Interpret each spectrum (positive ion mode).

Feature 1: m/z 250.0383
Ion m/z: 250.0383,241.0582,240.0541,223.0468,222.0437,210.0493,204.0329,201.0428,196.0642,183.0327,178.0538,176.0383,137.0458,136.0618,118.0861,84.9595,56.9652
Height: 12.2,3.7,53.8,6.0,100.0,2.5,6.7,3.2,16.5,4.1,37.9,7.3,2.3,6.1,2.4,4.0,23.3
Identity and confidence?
Likely calcium adduct ion: CaC10H12NO4+. Confidence 0.94. Elutes at 0.5 min.

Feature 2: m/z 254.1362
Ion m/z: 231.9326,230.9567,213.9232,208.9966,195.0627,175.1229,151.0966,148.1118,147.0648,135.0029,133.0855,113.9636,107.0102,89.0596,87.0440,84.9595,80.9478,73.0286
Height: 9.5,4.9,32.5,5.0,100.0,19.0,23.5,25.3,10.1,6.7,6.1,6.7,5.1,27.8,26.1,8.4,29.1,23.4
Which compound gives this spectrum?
Ion formula probably C11H21NNaO4+. Confidence 0.59. Elutes at 0.6 min.
Peak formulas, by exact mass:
195.0627 C8H12NaO4+ (loss of C3H9N)
151.0966 C6H15O4+
148.1118 C10H14N+
147.0648 C6H11O4+
133.0855 C6H13O3+
107.0102 C4H4NaO2+
89.0596 C4H9O2+
87.0440 C4H7O2+
73.0286 C3H5O2+

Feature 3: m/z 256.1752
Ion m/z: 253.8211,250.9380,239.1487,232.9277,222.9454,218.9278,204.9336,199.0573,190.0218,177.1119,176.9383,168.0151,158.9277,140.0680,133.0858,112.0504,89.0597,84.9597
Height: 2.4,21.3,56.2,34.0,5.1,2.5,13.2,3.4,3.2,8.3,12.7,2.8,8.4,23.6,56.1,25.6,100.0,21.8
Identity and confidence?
Likely pentaethylene glycol, OCCOCCOCCOCCOCCO (C10H22O6, [M+NH4]+). Confidence 0.82. Elutes at 0.8 min.
Peak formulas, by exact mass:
239.1487 C10H23O6+ (loss of NH3)
177.1119 C8H17O4+ (loss of C2H9NO2)
133.0858 C6H13O3+
89.0597 C4H9O2+
Candidates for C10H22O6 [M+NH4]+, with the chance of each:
pentaethylene glycol, OCCOCCOCCOCCOCCO 0.82
other 0.18

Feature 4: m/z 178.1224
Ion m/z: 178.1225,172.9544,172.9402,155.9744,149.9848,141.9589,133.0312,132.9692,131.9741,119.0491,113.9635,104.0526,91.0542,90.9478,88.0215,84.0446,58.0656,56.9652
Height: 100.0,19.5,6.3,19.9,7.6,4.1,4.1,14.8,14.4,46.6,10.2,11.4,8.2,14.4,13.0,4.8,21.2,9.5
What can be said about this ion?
The ion is C11H16NO+. Elutes at 0.8 min.

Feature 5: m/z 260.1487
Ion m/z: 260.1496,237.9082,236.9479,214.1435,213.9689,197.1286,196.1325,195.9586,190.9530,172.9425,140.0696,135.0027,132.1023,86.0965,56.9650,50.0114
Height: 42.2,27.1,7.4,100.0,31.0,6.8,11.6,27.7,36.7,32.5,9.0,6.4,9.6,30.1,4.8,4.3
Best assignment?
Ion C12H22NO5+, likely [M+H]+ of C12H21NO5; structure open. Elutes at 0.6 min.

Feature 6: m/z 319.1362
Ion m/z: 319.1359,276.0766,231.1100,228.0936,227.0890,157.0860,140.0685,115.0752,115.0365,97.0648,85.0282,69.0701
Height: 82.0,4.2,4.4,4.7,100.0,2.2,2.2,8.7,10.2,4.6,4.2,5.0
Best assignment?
Ion C12H24NaO8+, likely [M+Na]+ of C12H24O8; structure open. Confidence 0.73. Elutes at 0.6 min.
Peak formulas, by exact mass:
319.1359 C12H24NaO8+ (precursor)
227.0890 C9H16NaO5+ (loss of C3H8O3)
115.0752 C6H11O2+
115.0365 C3H8NaO3+
97.0648 C6H9O+
85.0282 C4H5O2+
69.0701 C5H9+

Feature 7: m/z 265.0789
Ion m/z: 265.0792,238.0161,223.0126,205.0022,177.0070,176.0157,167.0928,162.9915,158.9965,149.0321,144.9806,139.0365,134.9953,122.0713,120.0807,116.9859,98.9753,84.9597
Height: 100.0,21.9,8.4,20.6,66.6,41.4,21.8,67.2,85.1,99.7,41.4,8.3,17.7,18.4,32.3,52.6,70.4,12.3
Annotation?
Likely Thymidine, Cc1cn(C2CC(O)C(CO)O2)c(=O)[nH]c1=O (C10H14N2O5, [M+Na]+). Elutes at 0.5 min.

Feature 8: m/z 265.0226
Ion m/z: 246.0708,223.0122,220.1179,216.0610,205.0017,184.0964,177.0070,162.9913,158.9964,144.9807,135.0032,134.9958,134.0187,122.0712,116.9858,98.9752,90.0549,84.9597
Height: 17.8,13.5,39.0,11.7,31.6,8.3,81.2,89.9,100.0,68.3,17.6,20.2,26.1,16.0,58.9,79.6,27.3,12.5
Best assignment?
Likely calcium adduct ion: CaC7H13O8+. Confidence 0.92. Elutes at 0.6 min.

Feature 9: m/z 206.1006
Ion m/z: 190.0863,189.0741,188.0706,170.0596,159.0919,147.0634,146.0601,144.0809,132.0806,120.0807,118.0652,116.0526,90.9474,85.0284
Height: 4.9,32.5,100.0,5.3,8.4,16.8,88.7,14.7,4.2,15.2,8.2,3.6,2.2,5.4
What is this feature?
Likely Tryptophan, NC(Cc1c[nH]c2ccccc12)C(=O)O (C11H12N2O2, [M+H]+). The selected precursor is its M+1 isotope peak. Confidence 0.79. Elutes at 0.7 min.

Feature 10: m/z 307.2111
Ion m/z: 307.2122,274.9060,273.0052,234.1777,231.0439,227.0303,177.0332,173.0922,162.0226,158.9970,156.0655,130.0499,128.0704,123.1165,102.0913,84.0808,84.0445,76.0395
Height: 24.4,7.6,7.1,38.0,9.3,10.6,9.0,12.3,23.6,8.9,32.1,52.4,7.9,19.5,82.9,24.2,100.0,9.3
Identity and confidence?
Low-mass fragments fit 128.0704 C6H10NO2+, 102.0913 C5H12NO+, 84.0808 C5H10N+, 84.0445 C4H6NO+, 76.0395 C2H6NO2+. Possible markers: 84.0808 (lysine or pipecolate immonium), 84.0445 (glutamate or glutamine fragment). No formula scored well. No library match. Elutes at 0.6 min.

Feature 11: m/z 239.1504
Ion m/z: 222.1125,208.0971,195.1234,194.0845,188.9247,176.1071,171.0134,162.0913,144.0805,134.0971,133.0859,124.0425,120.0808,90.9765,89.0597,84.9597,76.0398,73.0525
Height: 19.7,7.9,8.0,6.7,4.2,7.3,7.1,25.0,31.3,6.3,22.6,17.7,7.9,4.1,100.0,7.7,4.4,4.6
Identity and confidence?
Low-mass fragments fit 144.0805 C10H10N+, 133.0859 C6H13O3+, 120.0808 C8H10N+, 89.0597 C4H9O2+. Possible markers: 133.0859 (polyethylene glycol unit), 89.0597 (polyethylene glycol unit). No formula scored well. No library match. Elutes at 0.7 min.

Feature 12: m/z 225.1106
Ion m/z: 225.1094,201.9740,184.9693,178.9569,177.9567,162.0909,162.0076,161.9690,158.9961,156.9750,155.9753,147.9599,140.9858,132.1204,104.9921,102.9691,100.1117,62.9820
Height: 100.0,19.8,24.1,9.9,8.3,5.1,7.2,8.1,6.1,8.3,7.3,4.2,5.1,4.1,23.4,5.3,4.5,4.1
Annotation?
No formula scored well. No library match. Elutes at 0.7 min.

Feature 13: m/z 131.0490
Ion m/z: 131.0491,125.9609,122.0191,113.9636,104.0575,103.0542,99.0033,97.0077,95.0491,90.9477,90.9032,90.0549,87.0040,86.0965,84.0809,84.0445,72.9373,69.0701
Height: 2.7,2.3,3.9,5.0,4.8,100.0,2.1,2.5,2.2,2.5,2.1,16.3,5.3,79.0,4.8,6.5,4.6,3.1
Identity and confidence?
Losses from the precursor: CO to 103.0542. Low-mass fragments fit 103.0542 C8H7+. No formula scored well. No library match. Elutes at 0.5 min.

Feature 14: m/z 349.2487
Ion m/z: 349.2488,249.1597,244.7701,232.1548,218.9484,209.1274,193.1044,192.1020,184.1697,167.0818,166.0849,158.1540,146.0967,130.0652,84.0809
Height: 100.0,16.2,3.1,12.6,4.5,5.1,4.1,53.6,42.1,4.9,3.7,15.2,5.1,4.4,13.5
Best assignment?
Ion C20H33N2O3+, likely [M+H]+ of C20H32N2O3; structure open. Confidence 0.85. Elutes at 0.6 min.
Peak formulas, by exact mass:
349.2488 C20H33N2O3+ (precursor)
249.1597 C14H21N2O2+
192.1020 C11H14NO2+
184.1697 C11H22NO+
167.0818 C8H11N2O2+
158.1540 C9H20NO+
146.0967 C10H12N+
130.0652 C9H8N+
84.0809 C5H10N+
Candidates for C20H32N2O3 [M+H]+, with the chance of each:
CC1(C)CC(O)CC(C)(C)N1CCNC(Cc1ccccc1)C(=O)O (in silico) 0.22
other 0.78

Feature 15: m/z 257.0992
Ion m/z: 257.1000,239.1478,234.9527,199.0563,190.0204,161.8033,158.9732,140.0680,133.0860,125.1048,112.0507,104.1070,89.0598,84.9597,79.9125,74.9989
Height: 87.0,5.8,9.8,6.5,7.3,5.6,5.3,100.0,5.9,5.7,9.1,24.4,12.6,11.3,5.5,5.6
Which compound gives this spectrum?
Low-mass fragments fit 133.0860 C6H13O3+, 112.0507 C4H6N3O+, 104.1070 C5H14NO+, 89.0598 C4H9O2+. Possible markers: 104.1070 (choline). No formula scored well. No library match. Elutes at 0.7 min.

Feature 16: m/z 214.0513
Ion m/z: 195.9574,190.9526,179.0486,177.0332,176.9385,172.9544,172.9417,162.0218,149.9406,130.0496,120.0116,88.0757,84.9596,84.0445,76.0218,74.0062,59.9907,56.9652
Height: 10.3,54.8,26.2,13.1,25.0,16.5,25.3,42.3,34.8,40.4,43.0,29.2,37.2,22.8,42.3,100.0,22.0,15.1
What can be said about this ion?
Low-mass fragments fit 130.0496 C5H8NO3+, 88.0757 C4H10NO+. No formula scored well. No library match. Elutes at 0.7 min.

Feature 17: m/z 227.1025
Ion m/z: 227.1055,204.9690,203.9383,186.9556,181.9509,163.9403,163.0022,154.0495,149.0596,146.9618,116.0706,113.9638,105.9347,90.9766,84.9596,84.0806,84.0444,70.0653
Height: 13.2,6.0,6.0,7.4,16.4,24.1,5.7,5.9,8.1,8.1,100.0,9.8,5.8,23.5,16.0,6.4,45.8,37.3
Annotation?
Tentatively PyroGlu-Pro, O=C1CCC(C(=O)N2CCCC2C(=O)O)N1 or a related isomer (C10H14N2O4, [M+H]+). Class: Carboxylic acids and derivatives. Confidence 0.52. Elutes at 0.6 min.
Peak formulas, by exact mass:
154.0495 C7H8NO3+ (loss of C3H7NO)
149.0596 C9H9O2+ (loss of CH6N2O2)
116.0706 C5H10NO2+
84.0806 C5H10N+
84.0444 C4H6NO+
70.0653 C4H8N+
Candidates, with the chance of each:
PyroGlu-Pro, O=C1CCC(C(=O)N2CCCC2C(=O)O)N1 as [M+H]+ 0.14
CC1=NC(C(=O)N2CCCC2C(=O)O)CO1 as [M+H]+ 0.05
Glu-Pro, NC(CCC(=O)O)C(=O)N1CCCC1C(=O)O as [M+H-H2O]+ 0.05
other 0.76

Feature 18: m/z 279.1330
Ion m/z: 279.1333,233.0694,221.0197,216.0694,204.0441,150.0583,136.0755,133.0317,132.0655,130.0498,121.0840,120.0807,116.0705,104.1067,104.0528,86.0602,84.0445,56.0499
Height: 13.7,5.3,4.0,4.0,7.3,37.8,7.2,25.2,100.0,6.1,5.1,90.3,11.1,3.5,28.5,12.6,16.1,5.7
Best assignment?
Likely NC(Cc1ccccc1)C(=O)N1CC(O)CC1C(=O)O or a close isomer (C14H18N2O4, [M+H]+). Confidence 0.76. Elutes at 0.5 min.
Peak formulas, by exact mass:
279.1333 C14H19N2O4+ (precursor)
136.0755 C8H10NO+
132.0655 C5H10NO3+
130.0498 C5H8NO3+
120.0807 C8H10N+
116.0705 C5H10NO2+
86.0602 C4H8NO+
84.0445 C4H6NO+
56.0499 C3H6N+
Candidates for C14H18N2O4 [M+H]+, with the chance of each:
NC(Cc1ccccc1)C(=O)N1CC(O)CC1C(=O)O 0.76
other 0.24

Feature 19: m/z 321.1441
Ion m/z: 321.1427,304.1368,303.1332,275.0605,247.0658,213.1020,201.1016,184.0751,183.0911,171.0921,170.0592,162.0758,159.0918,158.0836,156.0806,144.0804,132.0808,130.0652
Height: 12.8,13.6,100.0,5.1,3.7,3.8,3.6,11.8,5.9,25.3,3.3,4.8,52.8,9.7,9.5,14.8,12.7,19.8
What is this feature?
Ion formula probably C16H21N2O5+. This scan alone may not settle the call. Confidence 0.85. Elutes at 0.8 min.
Peak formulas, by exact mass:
321.1427 C16H21N2O5+ (precursor)
303.1332 C16H19N2O4+ (loss of H2O)
184.0751 C12H10NO+
183.0911 C12H11N2+
171.0921 C11H11N2+
162.0758 C6H12NO4+
159.0918 C10H11N2+
156.0806 C11H10N+
144.0804 C10H10N+
132.0808 C9H10N+
130.0652 C9H8N+

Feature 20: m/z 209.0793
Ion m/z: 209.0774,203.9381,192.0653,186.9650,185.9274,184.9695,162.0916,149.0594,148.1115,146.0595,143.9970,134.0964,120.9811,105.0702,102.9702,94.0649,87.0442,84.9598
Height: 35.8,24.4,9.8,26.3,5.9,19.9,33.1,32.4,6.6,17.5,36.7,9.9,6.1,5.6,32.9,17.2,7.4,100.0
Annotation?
Losses from the precursor: C2H4O2 to 149.0594. Low-mass fragments fit 105.0702 C8H9+, 87.0442 C4H7O2+. No formula scored well. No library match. Elutes at 0.7 min.

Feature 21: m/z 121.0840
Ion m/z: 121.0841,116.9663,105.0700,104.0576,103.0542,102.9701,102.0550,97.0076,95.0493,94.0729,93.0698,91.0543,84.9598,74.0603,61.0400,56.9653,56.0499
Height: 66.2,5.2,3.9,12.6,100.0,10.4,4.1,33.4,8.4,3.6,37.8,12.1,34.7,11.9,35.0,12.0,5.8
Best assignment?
Low-mass fragments fit 74.0603 C3H8NO+. No formula scored well. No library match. Elutes at 0.8 min.

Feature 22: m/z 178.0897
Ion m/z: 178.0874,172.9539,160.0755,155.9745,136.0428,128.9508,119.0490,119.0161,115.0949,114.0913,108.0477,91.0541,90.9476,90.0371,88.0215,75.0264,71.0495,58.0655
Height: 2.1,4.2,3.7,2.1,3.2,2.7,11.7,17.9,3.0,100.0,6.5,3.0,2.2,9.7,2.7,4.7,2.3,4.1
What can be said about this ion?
Ion formula probably C7H16NO2S+. Confidence 0.69. Elutes at 0.6 min.
Peak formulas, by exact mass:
119.0161 C4H7O2S+ (loss of C3H9N)
114.0913 C6H12NO+ (loss of CH4OS)
108.0477 C3H10NOS+ (loss of C4H6O)
90.0371 C3H8NS+ (loss of C4H8O2)
75.0264 C3H7S+
58.0655 C3H8N+

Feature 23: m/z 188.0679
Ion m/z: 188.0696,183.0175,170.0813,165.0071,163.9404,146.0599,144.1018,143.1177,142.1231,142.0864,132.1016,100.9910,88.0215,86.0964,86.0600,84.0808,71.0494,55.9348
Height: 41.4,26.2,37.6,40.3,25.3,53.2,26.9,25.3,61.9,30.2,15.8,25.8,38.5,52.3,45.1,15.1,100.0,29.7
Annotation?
The ion is C9H11NNaO2+. Another ion of the same compound would help confirm this. Much of the strong signal is not assigned to this ion. Elutes at 0.5 min.

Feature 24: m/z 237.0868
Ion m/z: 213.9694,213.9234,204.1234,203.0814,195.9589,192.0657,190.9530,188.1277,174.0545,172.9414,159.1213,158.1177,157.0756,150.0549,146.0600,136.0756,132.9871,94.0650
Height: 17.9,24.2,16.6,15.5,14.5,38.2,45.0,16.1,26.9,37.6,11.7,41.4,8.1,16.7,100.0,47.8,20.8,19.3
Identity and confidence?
[M+H]+ of C11H12N2O4; best candidate, uncertain: Formylkynurenine, NC(CC(=O)c1ccccc1NC=O)C(=O)O. Elutes at 0.5 min.

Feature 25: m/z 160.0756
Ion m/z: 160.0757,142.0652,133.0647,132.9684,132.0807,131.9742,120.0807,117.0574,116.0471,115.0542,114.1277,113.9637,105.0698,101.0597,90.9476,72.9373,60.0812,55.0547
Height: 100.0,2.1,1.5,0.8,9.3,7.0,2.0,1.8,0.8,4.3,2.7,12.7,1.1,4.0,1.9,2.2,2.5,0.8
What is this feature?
The ion is C10H10NO+. Elutes at 0.5 min.
